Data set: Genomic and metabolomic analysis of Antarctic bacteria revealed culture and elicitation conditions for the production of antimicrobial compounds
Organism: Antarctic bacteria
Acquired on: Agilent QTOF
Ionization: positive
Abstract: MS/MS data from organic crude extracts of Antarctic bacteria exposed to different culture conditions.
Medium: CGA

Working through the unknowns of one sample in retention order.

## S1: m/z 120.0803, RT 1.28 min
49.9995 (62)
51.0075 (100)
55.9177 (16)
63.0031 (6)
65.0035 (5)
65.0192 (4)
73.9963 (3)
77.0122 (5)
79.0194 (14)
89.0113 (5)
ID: The ion is C8H10N+. A better scan would help confirm this. Some main peaks are unassigned, so the spectrum may be mixed.

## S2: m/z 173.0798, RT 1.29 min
55.0551 (100) = C4H7+
59.0488 (35) = C3H7O+
65.0388 (23) = C5H5+
77.0376 (7) = C6H5+
78.0446 (18)
90.0428 (64)
112.8998 (26)
ID: Ion formula probably C8H13O4+. Estimated probability 0.51.

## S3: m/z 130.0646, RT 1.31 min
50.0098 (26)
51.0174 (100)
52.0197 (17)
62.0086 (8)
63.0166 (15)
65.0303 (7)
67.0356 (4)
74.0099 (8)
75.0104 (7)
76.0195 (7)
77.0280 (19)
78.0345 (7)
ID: Ion formula probably C9H8N+. Some main peaks are unassigned, so the spectrum may be mixed.

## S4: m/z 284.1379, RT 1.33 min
50.0149 (5)
51.0237 (11) = C4H3+
53.0393 (6) = C4H5+
55.0565 (6)
70.0636 (5) = C4H8N+
77.0378 (100) = C6H5+
78.0439 (7)
79.0523 (6) = C6H7+
88.0203 (5)
101.0381 (6) = C8H5+
102.0449 (3)
103.0519 (26)
104.0564 (4)
113.0359 (7)
115.0525 (13) = C9H7+
117.0521 (6)
120.9940 (7)
128.0486 (7) = C9H6N+
129.0321 (3)
130.0636 (41) = C9H8N+
144.0426 (3)
181.0788 (6)
ID: Likely cyclo(L-Trp-L-Pro), O=C1NC(Cc2c[nH]c3ccccc23)C(=O)N2CCCC12 or a close isomer (C16H17N3O2, [M+H]+). Estimated probability 0.79.
Ranked candidates for C16H17N3O2 [M+H]+: cyclo(L-Trp-L-Pro), O=C1NC(Cc2c[nH]c3ccccc23)C(=O)N2CCCC12: 79%; none of these: 21%

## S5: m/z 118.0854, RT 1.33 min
50.0148 (61)
51.0225 (100) = C4H3+
52.0250 (6)
57.0432 (4)
58.0641 (30) = C3H8N+
61.0067 (11)
62.0122 (8)
63.0224 (19)
74.0122 (16)
ID: Ion formula probably C5H12NO2+. Likely class: Carboxylic acids and derivatives. Estimated probability 0.67.

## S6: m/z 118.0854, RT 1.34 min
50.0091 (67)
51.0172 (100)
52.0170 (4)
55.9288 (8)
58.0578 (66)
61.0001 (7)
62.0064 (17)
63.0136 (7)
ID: The ion is C5H12NO2+. A better scan would help confirm this. Some main peaks are unassigned, so the spectrum may be mixed.

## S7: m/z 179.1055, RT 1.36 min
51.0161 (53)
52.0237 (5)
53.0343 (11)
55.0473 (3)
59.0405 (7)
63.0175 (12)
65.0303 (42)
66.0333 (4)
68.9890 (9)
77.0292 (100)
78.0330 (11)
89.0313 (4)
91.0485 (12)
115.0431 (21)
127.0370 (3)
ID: The ion is C11H15O2+. A better scan would help confirm this. Some main peaks are unassigned, so the spectrum may be mixed.

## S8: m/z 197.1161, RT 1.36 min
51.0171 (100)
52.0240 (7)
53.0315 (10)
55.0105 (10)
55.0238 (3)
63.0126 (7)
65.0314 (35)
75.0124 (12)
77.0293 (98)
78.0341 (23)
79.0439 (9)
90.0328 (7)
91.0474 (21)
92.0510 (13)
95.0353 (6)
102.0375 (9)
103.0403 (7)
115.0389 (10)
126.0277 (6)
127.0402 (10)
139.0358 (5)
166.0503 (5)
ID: Ion formula probably C11H17O3+. A better scan would help confirm this. Some main peaks are unassigned, so the spectrum may be mixed.
